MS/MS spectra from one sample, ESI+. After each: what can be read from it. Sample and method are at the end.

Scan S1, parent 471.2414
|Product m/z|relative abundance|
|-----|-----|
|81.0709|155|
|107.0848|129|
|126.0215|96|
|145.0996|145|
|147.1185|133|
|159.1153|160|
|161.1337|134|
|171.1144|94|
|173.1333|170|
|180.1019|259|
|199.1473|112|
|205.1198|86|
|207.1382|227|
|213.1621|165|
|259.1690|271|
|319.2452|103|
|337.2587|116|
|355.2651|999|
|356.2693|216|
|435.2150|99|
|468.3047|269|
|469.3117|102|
Composition C24H39O7S+; not identified further. It comes off at 4.1 min.

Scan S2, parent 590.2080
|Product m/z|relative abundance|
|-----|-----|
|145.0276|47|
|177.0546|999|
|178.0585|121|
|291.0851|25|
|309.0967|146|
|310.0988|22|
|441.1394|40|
No annotation. It comes off at 2.7 min.

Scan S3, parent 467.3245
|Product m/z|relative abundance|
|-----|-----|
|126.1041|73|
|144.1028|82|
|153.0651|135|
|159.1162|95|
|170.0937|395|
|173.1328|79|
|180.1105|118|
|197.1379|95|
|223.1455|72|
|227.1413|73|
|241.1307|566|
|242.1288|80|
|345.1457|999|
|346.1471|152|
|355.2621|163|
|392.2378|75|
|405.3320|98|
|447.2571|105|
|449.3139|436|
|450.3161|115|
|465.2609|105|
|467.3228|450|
Neutral losses: H2O to 449.3139. Low-mass fragments fit 173.1328 C13H17+. It comes off at 4.3 min.

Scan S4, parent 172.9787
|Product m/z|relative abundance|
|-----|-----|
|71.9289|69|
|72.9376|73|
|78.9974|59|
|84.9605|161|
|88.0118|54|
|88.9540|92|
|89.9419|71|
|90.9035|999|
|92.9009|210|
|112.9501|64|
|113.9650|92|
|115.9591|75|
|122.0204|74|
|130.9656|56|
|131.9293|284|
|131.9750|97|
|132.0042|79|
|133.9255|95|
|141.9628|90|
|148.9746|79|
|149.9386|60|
Likely inorganic or metal-containing ion. Confidence 0.65. It comes off at 12.5 min.

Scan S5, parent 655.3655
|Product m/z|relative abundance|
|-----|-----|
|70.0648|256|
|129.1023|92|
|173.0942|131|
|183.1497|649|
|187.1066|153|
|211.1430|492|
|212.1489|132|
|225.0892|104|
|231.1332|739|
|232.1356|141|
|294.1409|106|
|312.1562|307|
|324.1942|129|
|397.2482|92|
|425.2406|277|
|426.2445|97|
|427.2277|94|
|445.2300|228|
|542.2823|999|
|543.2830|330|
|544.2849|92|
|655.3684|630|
Low-mass fragments fit 129.1023 C6H13N2O+, 70.0648 C4H8N+. Possible markers: 70.0648 (proline immonium). It comes off at 2.9 min.

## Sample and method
Species: Acinonyx jubatus
Acquired on: maXis
Treatment: original diet (Special Beef)
Health: healthy
Method: C18 positive ESI maXis
Material: feces
Study: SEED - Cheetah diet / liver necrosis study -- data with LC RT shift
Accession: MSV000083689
